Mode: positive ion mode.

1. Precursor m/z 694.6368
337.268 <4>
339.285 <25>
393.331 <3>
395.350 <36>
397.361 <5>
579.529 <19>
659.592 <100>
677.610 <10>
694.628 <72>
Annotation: Likely formula C43H80O5 ([M+NH4]+, ion C43H84NO5+). A better scan would help confirm this. Confidence 0.87. RT = 539 s.
Annotated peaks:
  395.350 = C25H47O3+
  659.592 = C43H79O4+
  677.610 = C43H81O5+
  694.628 = precursor

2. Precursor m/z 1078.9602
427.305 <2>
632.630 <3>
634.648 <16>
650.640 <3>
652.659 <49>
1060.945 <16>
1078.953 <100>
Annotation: Best ion formula, uncertain: C66H128NO9+. Confidence 0.57. RT = 614 s.
Annotated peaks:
  427.305 = C24H43O6+
  632.630 = C42H82NO2+
  634.648 = C42H84NO2+
  650.640 = C42H84NO3+
  652.659 = C42H86NO3+
  1060.945 = C66H126NO8+
  1078.953 = precursor

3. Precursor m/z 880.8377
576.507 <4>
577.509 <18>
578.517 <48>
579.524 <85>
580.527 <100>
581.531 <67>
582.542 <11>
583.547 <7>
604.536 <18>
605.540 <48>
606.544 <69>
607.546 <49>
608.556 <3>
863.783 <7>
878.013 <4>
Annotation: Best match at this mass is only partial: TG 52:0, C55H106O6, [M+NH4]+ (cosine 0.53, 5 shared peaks). RT = 638 s

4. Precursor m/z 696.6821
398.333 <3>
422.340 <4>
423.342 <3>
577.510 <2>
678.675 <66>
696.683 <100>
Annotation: Losses from the precursor: H2O to 678.675. Formula candidates: C44H90NO4+, score 0.82. Top candidate: [M+H]+ of C44H89NO4. RT = 529 s

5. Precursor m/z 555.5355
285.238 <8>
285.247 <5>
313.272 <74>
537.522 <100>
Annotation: Best ion formula, uncertain: C35H71O4+. A better scan would help confirm this. Confidence 0.89. RT = 451 s.
Annotated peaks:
  313.272 = C19H37O3+
  537.522 = C35H69O3+

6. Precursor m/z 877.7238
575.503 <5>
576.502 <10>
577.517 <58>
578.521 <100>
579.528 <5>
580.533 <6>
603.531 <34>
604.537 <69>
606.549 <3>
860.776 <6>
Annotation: Best ion formula, uncertain: C55H98NaO6+. RT = 704 s.
Annotated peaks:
  579.528 = C35H72NaO4+

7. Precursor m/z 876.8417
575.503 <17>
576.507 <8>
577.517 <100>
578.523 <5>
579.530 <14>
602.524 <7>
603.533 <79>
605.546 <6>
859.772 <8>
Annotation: Best ion formula, uncertain: C56H110NO5+. A better scan would help confirm this. RT = 659 s

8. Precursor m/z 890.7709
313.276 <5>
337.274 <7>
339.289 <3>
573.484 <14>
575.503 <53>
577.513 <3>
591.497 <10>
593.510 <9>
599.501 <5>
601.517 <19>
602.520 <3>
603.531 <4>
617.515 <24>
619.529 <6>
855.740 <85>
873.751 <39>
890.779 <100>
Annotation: Best ion formula, uncertain: C55H104NO7+. RT = 544 s.
Annotated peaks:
  337.274 = C21H37O3+
  573.484 = C37H65O4+
  575.503 = C37H67O4+
  591.497 = C37H67O5+
  593.510 = C37H69O5+
  601.517 = C39H69O4+
  603.531 = C39H71O4+
  617.515 = C39H69O5+
  619.529 = C39H71O5+
  855.740 = C55H99O6+
  873.751 = C55H101O7+
  890.779 = precursor

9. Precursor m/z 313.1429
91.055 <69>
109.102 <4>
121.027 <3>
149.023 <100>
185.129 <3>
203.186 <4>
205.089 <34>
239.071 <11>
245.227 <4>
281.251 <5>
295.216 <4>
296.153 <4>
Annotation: Likely Benzyl butyl phthalate, CCCCOC(=O)c1ccccc1C(=O)OCc1ccccc1 or a close isomer (C19H20O4, [M+H]+). Confidence 0.71. RT = 569 s.
Annotated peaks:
  91.055 = C7H7+
  149.023 = C8H5O3+
  239.071 = C15H11O3+
Chance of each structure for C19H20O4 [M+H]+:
  Benzyl butyl phthalate, CCCCOC(=O)c1ccccc1C(=O)OCc1ccccc1 0.71
  none of these 0.29

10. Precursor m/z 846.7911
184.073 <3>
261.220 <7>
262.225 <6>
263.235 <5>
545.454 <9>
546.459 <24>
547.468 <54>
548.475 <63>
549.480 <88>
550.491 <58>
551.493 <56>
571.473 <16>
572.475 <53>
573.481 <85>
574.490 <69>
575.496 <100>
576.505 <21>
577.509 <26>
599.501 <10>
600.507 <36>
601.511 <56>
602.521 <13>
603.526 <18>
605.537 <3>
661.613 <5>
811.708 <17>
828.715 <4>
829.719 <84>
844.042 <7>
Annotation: Best ion formula, uncertain: C54H104NO5+. Another ion of the same compound would help confirm this. RT = 600 s

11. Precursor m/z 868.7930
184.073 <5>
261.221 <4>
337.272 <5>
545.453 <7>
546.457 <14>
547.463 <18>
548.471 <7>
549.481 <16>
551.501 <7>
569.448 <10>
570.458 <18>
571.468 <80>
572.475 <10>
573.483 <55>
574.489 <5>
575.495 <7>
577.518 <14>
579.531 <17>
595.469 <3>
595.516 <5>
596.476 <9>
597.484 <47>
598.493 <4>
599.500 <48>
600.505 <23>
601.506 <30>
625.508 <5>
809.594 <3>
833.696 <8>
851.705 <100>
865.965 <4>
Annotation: Best ion formula, uncertain: C53H106NO7+. A better scan would help confirm this. RT = 581 s

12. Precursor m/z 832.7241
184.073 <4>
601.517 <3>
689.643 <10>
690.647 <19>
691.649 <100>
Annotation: Probably SM 42:1;O2, C47H95N2O6P, as [M+NH4]+. Confidence 0.76. RT = 537 s.
Annotated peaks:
  690.647 = C41H89NO4P+

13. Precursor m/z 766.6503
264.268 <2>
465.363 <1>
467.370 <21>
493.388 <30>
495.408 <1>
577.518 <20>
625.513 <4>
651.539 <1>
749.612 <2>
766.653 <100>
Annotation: Best ion formula, uncertain: C46H88NO7+. RT = 510 s.
Annotated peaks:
  264.268 = C18H34N+
  467.370 = C28H51O5+
  493.388 = C30H53O5+
  577.518 = C37H69O4+
  766.653 = precursor

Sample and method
Organism: Mus musculus
Sample metadata: strain: C57BL/6; material: sciatic nerve; treatment: high-fat diet; time: 16 weeks of age
Study: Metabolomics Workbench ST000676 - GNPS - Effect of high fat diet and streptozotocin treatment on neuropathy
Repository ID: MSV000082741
